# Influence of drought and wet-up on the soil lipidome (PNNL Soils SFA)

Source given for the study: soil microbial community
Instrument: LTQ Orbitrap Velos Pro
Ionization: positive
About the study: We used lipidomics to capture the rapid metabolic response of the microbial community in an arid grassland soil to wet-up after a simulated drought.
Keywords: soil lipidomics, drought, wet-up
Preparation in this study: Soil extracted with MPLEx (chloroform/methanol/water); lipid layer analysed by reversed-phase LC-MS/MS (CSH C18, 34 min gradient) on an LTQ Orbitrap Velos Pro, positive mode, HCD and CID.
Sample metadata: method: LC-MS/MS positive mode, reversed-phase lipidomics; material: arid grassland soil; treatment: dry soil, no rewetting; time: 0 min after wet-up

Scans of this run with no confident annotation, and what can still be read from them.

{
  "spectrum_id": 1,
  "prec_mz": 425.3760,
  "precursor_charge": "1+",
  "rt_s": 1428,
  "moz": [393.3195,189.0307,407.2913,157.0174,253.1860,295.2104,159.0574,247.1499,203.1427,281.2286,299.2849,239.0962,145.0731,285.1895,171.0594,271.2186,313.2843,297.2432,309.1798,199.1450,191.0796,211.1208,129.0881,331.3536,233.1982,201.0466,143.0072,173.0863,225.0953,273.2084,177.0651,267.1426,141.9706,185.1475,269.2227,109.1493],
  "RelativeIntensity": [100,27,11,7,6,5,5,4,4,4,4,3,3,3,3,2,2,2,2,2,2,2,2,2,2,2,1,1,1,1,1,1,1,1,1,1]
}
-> The ion is C30H49O+. This scan alone may not settle the call. Some main peaks are unassigned, so the spectrum may be mixed.

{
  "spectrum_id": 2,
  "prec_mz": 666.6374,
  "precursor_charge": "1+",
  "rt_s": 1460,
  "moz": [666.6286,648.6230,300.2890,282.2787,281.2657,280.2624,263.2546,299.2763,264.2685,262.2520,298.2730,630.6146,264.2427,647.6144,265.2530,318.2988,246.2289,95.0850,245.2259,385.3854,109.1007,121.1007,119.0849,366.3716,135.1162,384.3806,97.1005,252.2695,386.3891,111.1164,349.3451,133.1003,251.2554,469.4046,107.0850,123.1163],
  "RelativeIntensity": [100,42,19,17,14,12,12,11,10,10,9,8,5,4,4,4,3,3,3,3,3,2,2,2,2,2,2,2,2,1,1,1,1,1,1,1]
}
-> Losses from the precursor: 2 H2O to 630.6146. By mass alone: 121.1007 C9H13+, 109.1007 C8H13+, 95.0850 C7H11+.

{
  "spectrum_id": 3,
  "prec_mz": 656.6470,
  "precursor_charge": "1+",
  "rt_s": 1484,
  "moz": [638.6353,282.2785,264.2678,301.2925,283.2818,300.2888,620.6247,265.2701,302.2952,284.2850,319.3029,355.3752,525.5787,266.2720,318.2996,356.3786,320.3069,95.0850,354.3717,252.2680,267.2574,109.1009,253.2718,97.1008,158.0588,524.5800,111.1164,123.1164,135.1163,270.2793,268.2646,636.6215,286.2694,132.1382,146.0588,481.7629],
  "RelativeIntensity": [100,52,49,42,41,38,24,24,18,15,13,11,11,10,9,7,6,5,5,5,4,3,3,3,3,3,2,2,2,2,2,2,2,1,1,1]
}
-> Losses from the precursor: H2O to 638.6353, 2 H2O to 620.6247. By mass alone: 95.0850 C7H11+.

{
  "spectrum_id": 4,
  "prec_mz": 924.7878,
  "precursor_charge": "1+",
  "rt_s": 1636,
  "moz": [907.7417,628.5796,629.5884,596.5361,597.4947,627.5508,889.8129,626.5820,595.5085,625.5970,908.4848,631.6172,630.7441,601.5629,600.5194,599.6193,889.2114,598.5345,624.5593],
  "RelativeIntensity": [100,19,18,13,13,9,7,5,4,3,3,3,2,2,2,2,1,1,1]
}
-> The ion is C59H104NO6+. What was isolated is the M+2 isotope of that ion.

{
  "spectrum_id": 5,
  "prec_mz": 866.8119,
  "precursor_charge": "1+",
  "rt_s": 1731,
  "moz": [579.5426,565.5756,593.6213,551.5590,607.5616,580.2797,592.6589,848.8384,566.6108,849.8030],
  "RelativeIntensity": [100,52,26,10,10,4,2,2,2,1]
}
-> Tentative composition C54H108NO6+.

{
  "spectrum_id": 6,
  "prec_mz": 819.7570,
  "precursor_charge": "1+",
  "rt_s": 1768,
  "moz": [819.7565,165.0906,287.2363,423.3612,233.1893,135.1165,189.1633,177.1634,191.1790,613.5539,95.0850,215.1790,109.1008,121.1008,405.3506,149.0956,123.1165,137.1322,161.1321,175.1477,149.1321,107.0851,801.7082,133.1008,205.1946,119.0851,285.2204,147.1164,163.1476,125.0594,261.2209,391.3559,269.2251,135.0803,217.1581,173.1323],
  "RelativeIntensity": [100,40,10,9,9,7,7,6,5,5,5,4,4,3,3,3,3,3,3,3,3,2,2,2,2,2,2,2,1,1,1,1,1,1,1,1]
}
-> By mass alone: 161.1321 C12H17+, 149.1321 C11H17+, 149.0956 C10H13O+, 137.1322 C10H17+, 135.1165 C10H15+, 133.1008 C10H13+, 123.1165 C9H15+, 121.1008 C9H13+, 109.1008 C8H13+, 107.0851 C8H11+, 95.0850 C7H11+.

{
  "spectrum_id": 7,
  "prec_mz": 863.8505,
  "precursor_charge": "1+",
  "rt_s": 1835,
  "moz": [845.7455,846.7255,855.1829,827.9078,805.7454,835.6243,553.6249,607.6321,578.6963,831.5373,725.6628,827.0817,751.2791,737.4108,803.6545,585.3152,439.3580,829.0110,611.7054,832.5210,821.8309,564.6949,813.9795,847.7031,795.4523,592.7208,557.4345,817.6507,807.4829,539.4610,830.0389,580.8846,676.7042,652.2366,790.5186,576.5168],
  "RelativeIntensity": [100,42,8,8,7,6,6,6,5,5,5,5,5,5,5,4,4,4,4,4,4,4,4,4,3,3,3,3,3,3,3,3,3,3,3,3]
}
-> Tentative composition C55H111N2O4+. Another ion of the same compound would help confirm this.

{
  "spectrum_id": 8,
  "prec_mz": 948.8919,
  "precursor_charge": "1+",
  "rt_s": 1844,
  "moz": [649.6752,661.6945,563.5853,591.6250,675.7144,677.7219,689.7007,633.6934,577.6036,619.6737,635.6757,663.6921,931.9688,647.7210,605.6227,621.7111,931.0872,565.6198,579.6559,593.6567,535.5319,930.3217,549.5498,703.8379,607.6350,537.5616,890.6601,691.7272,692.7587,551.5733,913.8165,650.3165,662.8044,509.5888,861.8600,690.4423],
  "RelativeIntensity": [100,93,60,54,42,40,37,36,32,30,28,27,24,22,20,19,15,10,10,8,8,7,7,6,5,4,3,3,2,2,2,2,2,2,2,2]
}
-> Tentative composition C60H118NO6+.

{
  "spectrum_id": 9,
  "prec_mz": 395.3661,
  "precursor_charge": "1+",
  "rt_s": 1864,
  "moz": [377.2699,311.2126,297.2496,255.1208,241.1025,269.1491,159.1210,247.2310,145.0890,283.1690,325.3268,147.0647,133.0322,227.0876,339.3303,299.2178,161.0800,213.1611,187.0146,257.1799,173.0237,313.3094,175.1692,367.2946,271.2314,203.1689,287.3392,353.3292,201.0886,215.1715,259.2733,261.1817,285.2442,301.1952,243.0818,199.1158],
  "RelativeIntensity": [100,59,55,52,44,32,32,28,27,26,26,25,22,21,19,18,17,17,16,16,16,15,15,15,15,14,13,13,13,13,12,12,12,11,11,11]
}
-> Tentative composition C29H47+. This scan alone may not settle the call. Some main peaks are unassigned, so the spectrum may be mixed.

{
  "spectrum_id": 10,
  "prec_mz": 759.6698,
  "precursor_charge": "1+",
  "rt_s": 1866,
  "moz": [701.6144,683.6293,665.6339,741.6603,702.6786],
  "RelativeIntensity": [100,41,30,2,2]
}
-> Candidate ion formulas, none certain: C46H87N4O4+, score 0.17.

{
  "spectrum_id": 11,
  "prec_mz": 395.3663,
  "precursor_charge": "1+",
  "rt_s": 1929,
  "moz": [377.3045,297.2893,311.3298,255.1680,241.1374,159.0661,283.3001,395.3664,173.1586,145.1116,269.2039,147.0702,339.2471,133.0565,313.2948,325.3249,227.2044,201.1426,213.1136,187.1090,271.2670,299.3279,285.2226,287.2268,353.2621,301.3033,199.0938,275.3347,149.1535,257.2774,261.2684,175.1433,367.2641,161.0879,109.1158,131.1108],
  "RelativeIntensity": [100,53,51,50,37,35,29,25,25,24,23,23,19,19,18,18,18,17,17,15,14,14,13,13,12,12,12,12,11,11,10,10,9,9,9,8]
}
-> Tentative composition C29H47+. This scan alone may not settle the call. Some main peaks are unassigned, so the spectrum may be mixed.

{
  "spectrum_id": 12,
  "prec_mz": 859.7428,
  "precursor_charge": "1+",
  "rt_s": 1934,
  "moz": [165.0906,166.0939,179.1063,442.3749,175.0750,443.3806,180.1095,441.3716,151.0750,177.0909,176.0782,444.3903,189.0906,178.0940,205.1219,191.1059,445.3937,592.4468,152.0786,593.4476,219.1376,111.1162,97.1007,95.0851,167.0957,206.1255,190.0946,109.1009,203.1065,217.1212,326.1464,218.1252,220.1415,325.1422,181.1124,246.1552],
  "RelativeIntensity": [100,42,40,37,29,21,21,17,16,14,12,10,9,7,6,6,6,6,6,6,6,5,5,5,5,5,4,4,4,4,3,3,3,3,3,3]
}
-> By mass alone: 111.1162 C8H15+, 97.1007 C7H13+, 95.0851 C7H11+.

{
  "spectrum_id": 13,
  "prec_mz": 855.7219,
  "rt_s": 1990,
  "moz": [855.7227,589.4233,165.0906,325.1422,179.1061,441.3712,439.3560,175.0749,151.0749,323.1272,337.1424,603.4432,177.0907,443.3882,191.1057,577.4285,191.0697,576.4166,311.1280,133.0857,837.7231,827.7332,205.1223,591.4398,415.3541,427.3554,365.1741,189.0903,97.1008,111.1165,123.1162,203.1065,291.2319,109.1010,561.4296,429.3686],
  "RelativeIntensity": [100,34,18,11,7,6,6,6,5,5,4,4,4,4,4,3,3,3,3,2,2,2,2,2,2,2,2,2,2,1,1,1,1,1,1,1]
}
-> By mass alone: 133.0857 C6H13O3+, 97.1008 C7H13+.
